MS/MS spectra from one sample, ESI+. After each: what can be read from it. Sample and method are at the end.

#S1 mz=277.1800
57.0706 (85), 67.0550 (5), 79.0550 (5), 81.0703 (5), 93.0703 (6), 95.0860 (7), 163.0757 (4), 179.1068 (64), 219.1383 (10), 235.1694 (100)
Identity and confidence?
Tentatively (2,6-ditert-butyl-4-formylphenyl) acetate, CC(=O)Oc1c(C(C)(C)C)cc(C=O)cc1C(C)(C)C or a related isomer (C17H24O3, [M+H]+). tR 10.1 min.
Possible structures for C17H24O3 [M+H]+ (probability): 0.35 (2,6-ditert-butyl-4-formylphenyl) acetate, CC(=O)Oc1c(C(C)(C)C)cc(C=O)cc1C(C)(C)C | 0.05 (2,4-ditert-butyl-6-formylphenyl) acetate, CC(=O)Oc1c(C=O)cc(C(C)(C)C)cc1C(C)(C)C | 0.03 (3,6-ditert-butyl-2-formylphenyl) acetate, CC(=O)Oc1c(C(C)(C)C)ccc(C(C)(C)C)c1C=O | 0.03 CC(=O)OC=C1C=C(C(C)(C)C)C(=O)C(C(C)(C)C)=C1 | 0.54 something else
Peaks: 235.1694: C15H23O2+ loss of C2H2O | 219.1383: C14H19O2+ loss of C3H6O | 179.1068: C11H15O2+ loss of C6H10O | 163.0757: C10H11O2+ | 95.0860: C7H11+ | 93.0703: C7H9+ | 81.0703: C6H9+ | 79.0550: C6H7+ | 67.0550: C5H7+ | 57.0706: C4H9+

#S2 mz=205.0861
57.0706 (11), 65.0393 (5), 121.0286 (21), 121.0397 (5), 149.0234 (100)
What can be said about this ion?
Tentatively Monobutyl phthalate, CCCCOC(=O)c1ccccc1C(=O)O (C12H14O4, [M+H-H2O]+). tR 10.2 min.
Possible structures for C12H14O4 [M+H-H2O]+ (probability): 0.70 Monobutyl phthalate, CCCCOC(=O)c1ccccc1C(=O)O | 0.30 something else
Peaks: 149.0234: C8H5O3+ loss of C4H8 | 121.0286: C7H5O2+ loss of C5H8O | 65.0393: C5H5+ | 57.0706: C4H9+

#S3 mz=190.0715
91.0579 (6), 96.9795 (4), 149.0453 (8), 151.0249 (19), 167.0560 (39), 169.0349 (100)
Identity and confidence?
Likely siloxane background ion. tR 10.2 min.

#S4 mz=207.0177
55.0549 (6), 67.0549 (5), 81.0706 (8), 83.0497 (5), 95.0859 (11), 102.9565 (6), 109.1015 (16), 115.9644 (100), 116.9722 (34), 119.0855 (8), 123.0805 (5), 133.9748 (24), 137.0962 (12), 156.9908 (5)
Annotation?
Likely inorganic or metal-containing ion. A better scan would help confirm this. tR 10.1 min.

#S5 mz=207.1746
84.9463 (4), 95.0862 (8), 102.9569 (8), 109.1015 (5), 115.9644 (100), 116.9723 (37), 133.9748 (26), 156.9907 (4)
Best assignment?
Ion C14H23O+, likely [M+H]+ of C14H22O; structure open. Some main peaks are unassigned, so the spectrum may be mixed. tR 10.1 min.

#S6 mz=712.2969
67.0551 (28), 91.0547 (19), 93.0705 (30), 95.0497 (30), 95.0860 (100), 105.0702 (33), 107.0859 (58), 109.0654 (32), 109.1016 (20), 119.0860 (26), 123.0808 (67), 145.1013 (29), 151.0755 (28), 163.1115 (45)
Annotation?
Best ion formula, uncertain: C37H46NO13+. tR 10.1 min.
Possible structures for C37H45NO13 [M+H]+ (probability): 0.10 3-hydroxyrifamycin S, COC1C=COC2(C)Oc3c(C)c(O)c4c(c3C2=O)C(=O)C(=O)C(=C4O)NC(=O)C(C)=CC=CC(C)C(O)C(C)C(O)C(C)C(OC(C)=O)C1C | 0.90 something else
Peaks: 163.1115: C11H15O+ | 151.0755: C9H11O2+ | 145.1013: C11H13+ | 123.0808: C8H11O+ | 119.0860: C9H11+ | 109.1016: C8H13+ | 109.0654: C7H9O+ | 107.0859: C8H11+ | 105.0702: C8H9+ | 95.0860: C7H11+ | 95.0497: C6H7O+ | 93.0705: C7H9+ | 91.0547: C7H7+ | 67.0551: C5H7+

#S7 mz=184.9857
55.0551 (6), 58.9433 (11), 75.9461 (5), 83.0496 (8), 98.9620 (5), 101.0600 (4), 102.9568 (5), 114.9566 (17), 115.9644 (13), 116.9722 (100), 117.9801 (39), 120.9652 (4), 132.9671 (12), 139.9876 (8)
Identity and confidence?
Likely inorganic or metal-containing ion. tR 10.2 min.

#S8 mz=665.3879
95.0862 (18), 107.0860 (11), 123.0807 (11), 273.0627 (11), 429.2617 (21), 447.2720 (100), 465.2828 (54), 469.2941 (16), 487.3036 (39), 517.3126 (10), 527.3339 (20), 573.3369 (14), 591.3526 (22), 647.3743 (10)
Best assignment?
Tentatively 3-O-Demethylmonensin B, CC1CC(C)C(O)(CO)OC1C1CC(C)C(C2(C)CCC(C3(C)CCC4(CC(O)C(C)C(C(C)C(O)C(C)C(=O)O)O4)O3)O2)O1 or a related isomer (C34H58O11, [M+Na]+). tR 10.1 min.
Possible structures for C34H58O11 [M+Na]+ (probability): 0.28 3-O-Demethylmonensin B, CC1CC(C)C(O)(CO)OC1C1CC(C)C(C2(C)CCC(C3(C)CCC4(CC(O)C(C)C(C(C)C(O)C(C)C(=O)O)O4)O3)O2)O1 | 0.03 2-Demethylmonensin B, COC(CC(=O)O)C(C)C1OC2(CCC(C)(C3CCC(C)(C4OC(C5OC(O)(CO)C(C)CC5C)CC4C)O3)O2)CC(O)C1C | 0.69 something else
Peaks: 527.3339: C30H48NaO6+ | 487.3036: C27H44NaO6+ | 469.2941: C27H42NaO5+ | 465.2828: C24H42NaO7+ | 447.2720: C24H40NaO6+ | 429.2617: C24H38NaO5+ | 123.0807: C8H11O+ | 107.0860: C8H11+ | 95.0862: C7H11+

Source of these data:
Mass spectrometer: Q Exactive HF
Preparation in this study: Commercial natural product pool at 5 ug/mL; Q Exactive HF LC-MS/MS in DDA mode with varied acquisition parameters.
Dose: 5 ug/mL
Method: DDA, NCE 50
Material: commercial natural products pool
Study: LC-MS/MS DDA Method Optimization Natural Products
